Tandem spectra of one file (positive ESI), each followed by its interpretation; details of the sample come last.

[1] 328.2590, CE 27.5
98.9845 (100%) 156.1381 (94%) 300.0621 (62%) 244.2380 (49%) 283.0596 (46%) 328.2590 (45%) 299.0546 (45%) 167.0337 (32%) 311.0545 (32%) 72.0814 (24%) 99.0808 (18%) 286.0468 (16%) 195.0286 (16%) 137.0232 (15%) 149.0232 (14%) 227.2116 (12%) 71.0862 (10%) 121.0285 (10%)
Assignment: Fragments with one fitting formula: 156.1381 C9H18NO+, 99.0808 C6H11O+. No formula scored well. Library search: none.

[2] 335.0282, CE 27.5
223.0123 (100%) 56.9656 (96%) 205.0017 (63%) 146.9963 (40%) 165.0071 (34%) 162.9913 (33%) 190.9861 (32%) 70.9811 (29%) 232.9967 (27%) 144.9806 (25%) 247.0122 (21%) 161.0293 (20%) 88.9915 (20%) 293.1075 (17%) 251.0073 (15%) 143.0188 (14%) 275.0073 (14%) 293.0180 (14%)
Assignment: Likely calcium adduct ion: CaC10H15O10+.

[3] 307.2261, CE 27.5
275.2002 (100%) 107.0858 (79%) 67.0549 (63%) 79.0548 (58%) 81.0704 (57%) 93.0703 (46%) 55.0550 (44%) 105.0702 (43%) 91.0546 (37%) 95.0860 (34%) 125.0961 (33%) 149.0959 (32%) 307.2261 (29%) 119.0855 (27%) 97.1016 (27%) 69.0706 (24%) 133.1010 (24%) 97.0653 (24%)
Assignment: A weak lead: FA 18:4;O methyl ester, C19H30O3, [M+H]+.
Peak formulas, by exact mass: 307.2261 C19H31O3+ precursor; 275.2002 C18H27O2+ (CH4O lost); 149.0959 C10H13O+; 133.1010 C10H13+; 125.0961 C8H13O+; 119.0855 C9H11+; 107.0858 C8H11+; 105.0702 C8H9+; 97.1016 C7H13+; 97.0653 C6H9O+; 95.0860 C7H11+; 93.0703 C7H9+; 91.0546 C7H7+; 81.0704 C6H9+; 79.0548 C6H7+; 69.0706 C5H9+; 67.0549 C5H7+; 55.0550 C4H7+

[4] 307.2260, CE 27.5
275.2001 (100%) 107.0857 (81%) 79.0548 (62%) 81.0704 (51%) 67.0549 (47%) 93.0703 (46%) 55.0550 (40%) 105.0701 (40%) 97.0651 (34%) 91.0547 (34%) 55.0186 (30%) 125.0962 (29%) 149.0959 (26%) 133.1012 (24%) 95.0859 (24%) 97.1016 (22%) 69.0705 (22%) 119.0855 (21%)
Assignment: A weak lead: FA 18:4;O methyl ester, C19H30O3, [M+H]+.
Peak formulas, by exact mass: 275.2001 C18H27O2+ (CH4O lost); 149.0959 C10H13O+; 133.1012 C10H13+; 125.0962 C8H13O+; 119.0855 C9H11+; 107.0857 C8H11+; 105.0701 C8H9+; 97.1016 C7H13+; 97.0651 C6H9O+; 95.0859 C7H11+; 93.0703 C7H9+; 91.0547 C7H7+; 81.0704 C6H9+; 79.0548 C6H7+; 69.0705 C5H9+; 67.0549 C5H7+; 55.0550 C4H7+; 55.0186 C3H3O+

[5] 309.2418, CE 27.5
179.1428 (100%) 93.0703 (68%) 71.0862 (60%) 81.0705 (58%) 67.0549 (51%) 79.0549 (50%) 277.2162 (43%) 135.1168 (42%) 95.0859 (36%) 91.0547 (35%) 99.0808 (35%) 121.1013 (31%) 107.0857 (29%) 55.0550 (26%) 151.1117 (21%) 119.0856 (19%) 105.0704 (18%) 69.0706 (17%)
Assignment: A weak lead: FA 18:3;O methyl ester, C19H32O3, [M+H]+.
Peak formulas, by exact mass: 277.2162 C18H29O2+ (CH4O lost); 179.1428 C12H19O+; 151.1117 C10H15O+; 135.1168 C10H15+; 121.1013 C9H13+; 119.0856 C9H11+; 107.0857 C8H11+; 105.0704 C8H9+; 99.0808 C6H11O+; 95.0859 C7H11+; 93.0703 C7H9+; 91.0547 C7H7+; 81.0705 C6H9+; 79.0549 C6H7+; 71.0862 C5H11+; 69.0706 C5H9+; 67.0549 C5H7+; 55.0550 C4H7+

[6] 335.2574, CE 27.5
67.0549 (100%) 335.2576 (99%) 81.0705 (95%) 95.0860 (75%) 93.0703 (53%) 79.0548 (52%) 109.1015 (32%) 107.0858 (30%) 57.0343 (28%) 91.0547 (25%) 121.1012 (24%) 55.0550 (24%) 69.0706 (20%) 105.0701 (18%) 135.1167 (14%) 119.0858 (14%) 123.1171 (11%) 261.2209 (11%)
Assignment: A weak lead: MG 18:3, C21H36O4, [M+H-H2O]+.
Peak formulas, by exact mass: 335.2576 C21H35O3+ precursor; 261.2209 C18H29O+ (C3H6O2 lost); 135.1167 C10H15+; 123.1171 C9H15+; 121.1012 C9H13+; 119.0858 C9H11+; 109.1015 C8H13+; 107.0858 C8H11+; 105.0701 C8H9+; 95.0860 C7H11+; 93.0703 C7H9+; 91.0547 C7H7+; 81.0705 C6H9+; 79.0548 C6H7+; 69.0706 C5H9+; 67.0549 C5H7+; 57.0343 C3H5O+; 55.0550 C4H7+

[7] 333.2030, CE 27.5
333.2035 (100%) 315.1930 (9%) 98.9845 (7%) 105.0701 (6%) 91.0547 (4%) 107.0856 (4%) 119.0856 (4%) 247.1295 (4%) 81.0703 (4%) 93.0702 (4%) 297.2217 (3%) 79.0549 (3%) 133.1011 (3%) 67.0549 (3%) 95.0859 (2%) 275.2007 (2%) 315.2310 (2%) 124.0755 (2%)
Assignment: Mass differences fit H2O to 315.1930. Fragments with one fitting formula: 133.1011 C10H13+, 124.0755 C7H10NO+, 119.0856 C9H11+, 107.0856 C8H11+, 105.0701 C8H9+, 95.0859 C7H11+, 93.0702 C7H9+, 91.0547 C7H7+, 81.0703 C6H9+. No formula scored well. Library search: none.

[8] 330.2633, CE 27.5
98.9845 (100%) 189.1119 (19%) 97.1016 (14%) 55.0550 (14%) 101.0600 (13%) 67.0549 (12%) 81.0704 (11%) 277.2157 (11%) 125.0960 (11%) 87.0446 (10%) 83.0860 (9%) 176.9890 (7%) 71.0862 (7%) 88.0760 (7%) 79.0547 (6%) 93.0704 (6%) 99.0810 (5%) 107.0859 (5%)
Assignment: Likely formula C18H32O4 ([M+NH4]+, ion C18H36NO4+).
Peak formulas, by exact mass: 277.2157 C18H29O2+ (2 H2O + NH3 lost); 189.1119 C9H17O4+; 125.0960 C8H13O+; 107.0859 C8H11+; 101.0600 C5H9O2+; 99.0810 C6H11O+; 97.1016 C7H13+; 93.0704 C7H9+; 87.0446 C4H7O2+; 83.0860 C6H11+; 81.0704 C6H9+; 79.0547 C6H7+; 71.0862 C5H11+; 67.0549 C5H7+; 55.0550 C4H7+

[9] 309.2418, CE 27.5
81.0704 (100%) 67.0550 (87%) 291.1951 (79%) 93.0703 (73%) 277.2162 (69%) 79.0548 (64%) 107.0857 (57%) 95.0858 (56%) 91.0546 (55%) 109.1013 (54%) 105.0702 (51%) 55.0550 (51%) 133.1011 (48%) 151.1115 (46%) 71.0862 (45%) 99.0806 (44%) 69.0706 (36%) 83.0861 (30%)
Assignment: A weak lead: FA 18:3;O methyl ester, C19H32O3, [M+H]+.
Peak formulas, by exact mass: 277.2162 C18H29O2+ (CH4O lost); 151.1115 C10H15O+; 133.1011 C10H13+; 109.1013 C8H13+; 107.0857 C8H11+; 105.0702 C8H9+; 99.0806 C6H11O+; 95.0858 C7H11+; 93.0703 C7H9+; 91.0546 C7H7+; 83.0861 C6H11+; 81.0704 C6H9+; 79.0548 C6H7+; 71.0862 C5H11+; 69.0706 C5H9+; 67.0550 C5H7+; 55.0550 C4H7+

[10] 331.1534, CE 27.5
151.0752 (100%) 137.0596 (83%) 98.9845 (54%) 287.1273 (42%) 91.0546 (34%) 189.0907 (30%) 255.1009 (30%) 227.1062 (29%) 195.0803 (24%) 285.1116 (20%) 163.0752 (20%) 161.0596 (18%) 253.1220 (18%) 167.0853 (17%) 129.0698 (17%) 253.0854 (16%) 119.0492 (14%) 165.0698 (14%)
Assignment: Likely formula C19H22O5 ([M+H]+, ion C19H23O5+).
Peak formulas, by exact mass: 287.1273 C17H19O4+ (C2H4O lost); 285.1116 C17H17O4+ (C2H6O lost); 255.1009 C16H15O3+ (C3H8O2 lost); 253.1220 C17H17O2+ (C2H6O3 lost); 253.0854 C16H13O3+ (C3H10O2 lost); 227.1062 C15H15O2+; 195.0803 C14H11O+; 189.0907 C12H13O2+; 167.0853 C13H11+; 165.0698 C13H9+; 163.0752 C10H11O2+; 161.0596 C10H9O2+; 151.0752 C9H11O2+; 137.0596 C8H9O2+; 129.0698 C10H9+; 119.0492 C8H7O+; 91.0546 C7H7+

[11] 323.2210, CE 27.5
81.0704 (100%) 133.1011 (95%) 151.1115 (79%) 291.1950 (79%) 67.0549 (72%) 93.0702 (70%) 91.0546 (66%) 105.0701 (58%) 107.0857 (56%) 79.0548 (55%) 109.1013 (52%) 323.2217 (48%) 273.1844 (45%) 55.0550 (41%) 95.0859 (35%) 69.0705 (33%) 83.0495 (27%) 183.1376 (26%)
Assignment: A weak lead: FA 18:4;O2 methyl ester, C19H30O4, [M+H]+.
Peak formulas, by exact mass: 323.2217 C19H31O4+ precursor; 291.1950 C18H27O3+ (CH4O lost); 273.1844 C18H25O2+ (CH6O2 lost); 183.1376 C11H19O2+; 151.1115 C10H15O+; 133.1011 C10H13+; 109.1013 C8H13+; 107.0857 C8H11+; 105.0701 C8H9+; 95.0859 C7H11+; 93.0702 C7H9+; 91.0546 C7H7+; 83.0495 C5H7O+; 81.0704 C6H9+; 79.0548 C6H7+; 69.0705 C5H9+; 67.0549 C5H7+; 55.0550 C4H7+

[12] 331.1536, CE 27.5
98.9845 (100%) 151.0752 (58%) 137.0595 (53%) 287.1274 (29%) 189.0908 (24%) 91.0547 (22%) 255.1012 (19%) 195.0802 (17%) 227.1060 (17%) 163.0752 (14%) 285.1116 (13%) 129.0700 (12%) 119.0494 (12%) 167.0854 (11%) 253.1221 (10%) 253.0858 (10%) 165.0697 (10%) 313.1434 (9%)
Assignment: Likely formula C19H22O5 ([M+H]+, ion C19H23O5+).
Peak formulas, by exact mass: 313.1434 C19H21O4+ (H2O lost); 287.1274 C17H19O4+ (C2H4O lost); 285.1116 C17H17O4+ (C2H6O lost); 255.1012 C16H15O3+ (C3H8O2 lost); 253.1221 C17H17O2+ (C2H6O3 lost); 253.0858 C16H13O3+ (C3H10O2 lost); 227.1060 C15H15O2+; 195.0802 C14H11O+; 189.0908 C12H13O2+; 167.0854 C13H11+; 165.0697 C13H9+; 163.0752 C10H11O2+; 151.0752 C9H11O2+; 137.0595 C8H9O2+; 129.0700 C10H9+; 119.0494 C8H7O+; 91.0547 C7H7+

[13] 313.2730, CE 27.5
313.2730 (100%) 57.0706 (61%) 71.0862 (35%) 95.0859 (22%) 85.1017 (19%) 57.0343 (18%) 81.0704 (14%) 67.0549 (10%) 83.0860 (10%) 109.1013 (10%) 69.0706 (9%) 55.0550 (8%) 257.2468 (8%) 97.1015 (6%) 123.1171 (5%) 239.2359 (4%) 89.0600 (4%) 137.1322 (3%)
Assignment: Probably MG 16:0, C19H38O4, as [M+H-H2O]+.
Peak formulas, by exact mass: 313.2730 C19H37O3+ precursor; 137.1322 C10H17+; 123.1171 C9H15+; 109.1013 C8H13+; 97.1015 C7H13+; 95.0859 C7H11+; 85.1017 C6H13+; 83.0860 C6H11+; 81.0704 C6H9+; 71.0862 C5H11+; 69.0706 C5H9+; 67.0549 C5H7+; 57.0706 C4H9+; 57.0343 C3H5O+; 55.0550 C4H7+

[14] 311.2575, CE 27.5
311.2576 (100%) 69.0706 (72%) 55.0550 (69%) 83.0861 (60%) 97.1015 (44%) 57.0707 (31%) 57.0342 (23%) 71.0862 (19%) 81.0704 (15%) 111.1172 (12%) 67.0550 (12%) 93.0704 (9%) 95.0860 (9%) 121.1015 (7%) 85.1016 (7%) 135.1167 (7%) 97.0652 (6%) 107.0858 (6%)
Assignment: A weak lead: MG 16:1, C19H36O4, [M+H-H2O]+.
Peak formulas, by exact mass: 311.2576 C19H35O3+ precursor; 135.1167 C10H15+; 121.1015 C9H13+; 111.1172 C8H15+; 107.0858 C8H11+; 97.1015 C7H13+; 97.0652 C6H9O+; 95.0860 C7H11+; 93.0704 C7H9+; 85.1016 C6H13+; 83.0861 C6H11+; 81.0704 C6H9+; 71.0862 C5H11+; 69.0706 C5H9+; 67.0550 C5H7+; 57.0707 C4H9+; 57.0342 C3H5O+; 55.0550 C4H7+

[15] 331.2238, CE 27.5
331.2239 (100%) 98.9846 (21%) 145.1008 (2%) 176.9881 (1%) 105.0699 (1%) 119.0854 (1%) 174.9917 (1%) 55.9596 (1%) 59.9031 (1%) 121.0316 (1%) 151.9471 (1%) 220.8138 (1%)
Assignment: Ranked ion formulas (unconfirmed): C19H32NaO3+ (score 0.08, explains 48%). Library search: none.

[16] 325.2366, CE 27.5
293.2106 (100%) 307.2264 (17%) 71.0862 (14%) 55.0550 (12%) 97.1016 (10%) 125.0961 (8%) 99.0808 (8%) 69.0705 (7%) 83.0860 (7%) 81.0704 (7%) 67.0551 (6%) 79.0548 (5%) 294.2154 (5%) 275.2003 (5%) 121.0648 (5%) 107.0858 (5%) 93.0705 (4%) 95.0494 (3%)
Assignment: A weak lead: FA 18:3;O2 methyl ester, C19H32O4, [M+H]+.
Peak formulas, by exact mass: 307.2264 C19H31O3+ (H2O lost); 293.2106 C18H29O3+ (CH4O lost); 275.2003 C18H27O2+ (CH6O2 lost); 125.0961 C8H13O+; 121.0648 C8H9O+; 107.0858 C8H11+; 99.0808 C6H11O+; 97.1016 C7H13+; 93.0705 C7H9+; 83.0860 C6H11+; 81.0704 C6H9+; 79.0548 C6H7+; 71.0862 C5H11+; 69.0705 C5H9+; 67.0551 C5H7+; 55.0550 C4H7+

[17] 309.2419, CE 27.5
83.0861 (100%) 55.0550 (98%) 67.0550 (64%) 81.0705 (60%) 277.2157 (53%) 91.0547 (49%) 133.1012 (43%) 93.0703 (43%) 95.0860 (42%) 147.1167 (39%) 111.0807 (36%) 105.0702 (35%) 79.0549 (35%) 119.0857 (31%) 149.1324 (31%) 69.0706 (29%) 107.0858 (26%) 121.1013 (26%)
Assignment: A weak lead: FA 18:3;O methyl ester, C19H32O3, [M+H]+.
Peak formulas, by exact mass: 277.2157 C18H29O2+ (CH4O lost); 149.1324 C11H17+; 147.1167 C11H15+; 133.1012 C10H13+; 121.1013 C9H13+; 119.0857 C9H11+; 111.0807 C7H11O+; 107.0858 C8H11+; 105.0702 C8H9+; 95.0860 C7H11+; 93.0703 C7H9+; 91.0547 C7H7+; 83.0861 C6H11+; 81.0705 C6H9+; 79.0549 C6H7+; 69.0706 C5H9+; 67.0550 C5H7+; 55.0550 C4H7+

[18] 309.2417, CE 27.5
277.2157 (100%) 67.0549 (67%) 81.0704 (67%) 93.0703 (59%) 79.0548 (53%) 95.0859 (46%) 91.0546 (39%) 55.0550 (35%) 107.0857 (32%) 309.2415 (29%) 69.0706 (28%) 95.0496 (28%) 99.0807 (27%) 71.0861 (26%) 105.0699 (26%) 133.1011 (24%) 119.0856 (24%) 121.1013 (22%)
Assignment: A weak lead: FA 18:3;O methyl ester, C19H32O3, [M+H]+.
Peak formulas, by exact mass: 309.2415 C19H33O3+ precursor; 277.2157 C18H29O2+ (CH4O lost); 133.1011 C10H13+; 121.1013 C9H13+; 119.0856 C9H11+; 107.0857 C8H11+; 105.0699 C8H9+; 99.0807 C6H11O+; 95.0859 C7H11+; 95.0496 C6H7O+; 93.0703 C7H9+; 91.0546 C7H7+; 81.0704 C6H9+; 79.0548 C6H7+; 71.0861 C5H11+; 69.0706 C5H9+; 67.0549 C5H7+; 55.0550 C4H7+

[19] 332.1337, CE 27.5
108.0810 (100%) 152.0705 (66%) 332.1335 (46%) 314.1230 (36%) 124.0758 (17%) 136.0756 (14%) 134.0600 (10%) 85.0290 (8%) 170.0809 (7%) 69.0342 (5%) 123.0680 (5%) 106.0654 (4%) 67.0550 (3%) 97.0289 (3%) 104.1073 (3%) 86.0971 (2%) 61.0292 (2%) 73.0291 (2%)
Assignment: Tentatively Pyridoxine + O-Hex, Cc1ncc(COC2OC(CO)C(O)C(O)C2O)c(CO)c1O or a related isomer (C14H21NO8, [M+H]+). Likely class: Pyridines and derivatives.
Candidates for C14H21NO8 [M+H]+, with the chance of each: 24% Pyridoxine + O-Hex, Cc1ncc(COC2OC(CO)C(O)C(O)C2O)c(CO)c1O; 6% Cc1ncc(COCC2OC(O)C(O)C(O)C2O)c(CO)c1O; 4% Cc1ncc(COC2(CO)OC(CO)C(O)C2O)c(CO)c1O; 66% other
Peak formulas, by exact mass: 332.1335 C14H22NO8+ precursor; 314.1230 C14H20NO7+ (H2O lost); 170.0809 C8H12NO3+; 152.0705 C8H10NO2+; 136.0756 C8H10NO+; 134.0600 C8H8NO+; 124.0758 C7H10NO+; 108.0810 C7H10N+; 85.0290 C4H5O2+; 69.0342 C4H5O+

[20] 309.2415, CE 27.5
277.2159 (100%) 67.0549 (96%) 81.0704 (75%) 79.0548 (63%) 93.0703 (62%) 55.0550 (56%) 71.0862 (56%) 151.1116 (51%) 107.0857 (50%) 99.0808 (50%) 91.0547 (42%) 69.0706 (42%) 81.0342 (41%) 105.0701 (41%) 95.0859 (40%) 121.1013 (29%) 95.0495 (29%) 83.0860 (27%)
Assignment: A weak lead: FA 18:3;O methyl ester, C19H32O3, [M+H]+.
Peak formulas, by exact mass: 277.2159 C18H29O2+ (CH4O lost); 151.1116 C10H15O+; 121.1013 C9H13+; 107.0857 C8H11+; 105.0701 C8H9+; 99.0808 C6H11O+; 95.0859 C7H11+; 95.0495 C6H7O+; 93.0703 C7H9+; 91.0547 C7H7+; 83.0860 C6H11+; 81.0704 C6H9+; 81.0342 C5H5O+; 79.0548 C6H7+; 71.0862 C5H11+; 69.0706 C5H9+; 67.0549 C5H7+; 55.0550 C4H7+

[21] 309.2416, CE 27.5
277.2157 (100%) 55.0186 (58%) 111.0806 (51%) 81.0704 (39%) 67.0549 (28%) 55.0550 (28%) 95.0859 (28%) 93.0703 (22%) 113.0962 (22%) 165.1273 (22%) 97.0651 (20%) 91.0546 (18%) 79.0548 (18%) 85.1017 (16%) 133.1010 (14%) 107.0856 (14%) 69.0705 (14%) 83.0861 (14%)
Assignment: Likely formula C19H32O3 ([M+H]+, ion C19H33O3+). Likely class: Fatty Acyls.
Candidates for C19H32O3 [M+H]+, with the chance of each: 10% CCCCCCC1C=CC(=O)C1CCCCCCC(=O)OC; 90% other
Peak formulas, by exact mass: 277.2157 C18H29O2+ (CH4O lost); 165.1273 C11H17O+; 133.1010 C10H13+; 113.0962 C7H13O+; 111.0806 C7H11O+; 107.0856 C8H11+; 97.0651 C6H9O+; 95.0859 C7H11+; 93.0703 C7H9+; 91.0546 C7H7+; 85.1017 C6H13+; 83.0861 C6H11+; 81.0704 C6H9+; 79.0548 C6H7+; 69.0705 C5H9+; 67.0549 C5H7+; 55.0550 C4H7+; 55.0186 C3H3O+

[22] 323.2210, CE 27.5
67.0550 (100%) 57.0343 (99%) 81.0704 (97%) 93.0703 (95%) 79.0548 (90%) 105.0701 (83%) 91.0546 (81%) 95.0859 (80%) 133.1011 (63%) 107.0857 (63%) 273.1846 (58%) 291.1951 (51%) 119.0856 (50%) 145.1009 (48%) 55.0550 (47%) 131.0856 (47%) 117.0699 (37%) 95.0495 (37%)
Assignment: Likely formula C19H30O4 ([M+H]+, ion C19H31O4+).
Peak formulas, by exact mass: 291.1951 C18H27O3+ (CH4O lost); 273.1846 C18H25O2+ (CH6O2 lost); 145.1009 C11H13+; 133.1011 C10H13+; 131.0856 C10H11+; 119.0856 C9H11+; 117.0699 C9H9+; 107.0857 C8H11+; 105.0701 C8H9+; 95.0859 C7H11+; 95.0495 C6H7O+; 93.0703 C7H9+; 91.0546 C7H7+; 81.0704 C6H9+; 79.0548 C6H7+; 67.0550 C5H7+; 57.0343 C3H5O+; 55.0550 C4H7+

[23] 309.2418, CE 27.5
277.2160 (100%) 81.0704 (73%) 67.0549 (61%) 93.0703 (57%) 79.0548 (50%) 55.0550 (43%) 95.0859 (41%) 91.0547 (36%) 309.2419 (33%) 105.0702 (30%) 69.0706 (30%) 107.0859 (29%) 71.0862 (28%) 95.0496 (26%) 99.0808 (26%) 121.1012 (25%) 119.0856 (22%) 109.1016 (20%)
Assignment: A weak lead: FA 18:3;O methyl ester, C19H32O3, [M+H]+.
Peak formulas, by exact mass: 309.2419 C19H33O3+ precursor; 277.2160 C18H29O2+ (CH4O lost); 121.1012 C9H13+; 119.0856 C9H11+; 109.1016 C8H13+; 107.0859 C8H11+; 105.0702 C8H9+; 99.0808 C6H11O+; 95.0859 C7H11+; 95.0496 C6H7O+; 93.0703 C7H9+; 91.0547 C7H7+; 81.0704 C6H9+; 79.0548 C6H7+; 71.0862 C5H11+; 69.0706 C5H9+; 67.0549 C5H7+; 55.0550 C4H7+

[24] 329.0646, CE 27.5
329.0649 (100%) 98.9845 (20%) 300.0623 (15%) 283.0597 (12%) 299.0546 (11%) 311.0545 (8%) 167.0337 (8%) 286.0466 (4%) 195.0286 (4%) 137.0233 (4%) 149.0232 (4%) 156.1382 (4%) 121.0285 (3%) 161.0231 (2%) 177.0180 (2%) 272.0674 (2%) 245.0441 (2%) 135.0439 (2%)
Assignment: Likely formula C17H12O7 ([M+H]+, ion C17H13O7+).
Peak formulas, by exact mass: 329.0649 C17H13O7+ precursor; 311.0545 C17H11O6+ (H2O lost); 299.0546 C16H11O6+ (CH2O lost); 283.0597 C16H11O5+ (CH2O2 lost); 272.0674 C15H12O5+•; 245.0441 C13H9O5+ (C4H4O2 lost); 195.0286 C9H7O5+; 177.0180 C9H5O4+; 167.0337 C8H7O4+; 161.0231 C9H5O3+; 149.0232 C8H5O3+; 137.0233 C7H5O3+; 135.0439 C8H7O2+; 121.0285 C7H5O2+

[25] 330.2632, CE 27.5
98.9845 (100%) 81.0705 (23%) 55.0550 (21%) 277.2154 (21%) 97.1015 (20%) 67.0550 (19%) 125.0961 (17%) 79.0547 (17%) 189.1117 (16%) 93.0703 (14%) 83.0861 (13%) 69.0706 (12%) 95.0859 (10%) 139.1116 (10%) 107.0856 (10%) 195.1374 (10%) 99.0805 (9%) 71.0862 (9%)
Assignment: Likely formula C18H32O4 ([M+NH4]+, ion C18H36NO4+).
Peak formulas, by exact mass: 189.1117 C9H17O4+; 139.1116 C9H15O+; 125.0961 C8H13O+; 107.0856 C8H11+; 99.0805 C6H11O+; 97.1015 C7H13+; 95.0859 C7H11+; 93.0703 C7H9+; 83.0861 C6H11+; 81.0705 C6H9+; 79.0547 C6H7+; 71.0862 C5H11+; 69.0706 C5H9+; 67.0550 C5H7+; 55.0550 C4H7+

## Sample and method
Species named by the depositors: Bombax ceiba
Acquired on: Q Exactive
Title: Reference metabolome of Bombax ceiba, several tissues, redundant spectra removed
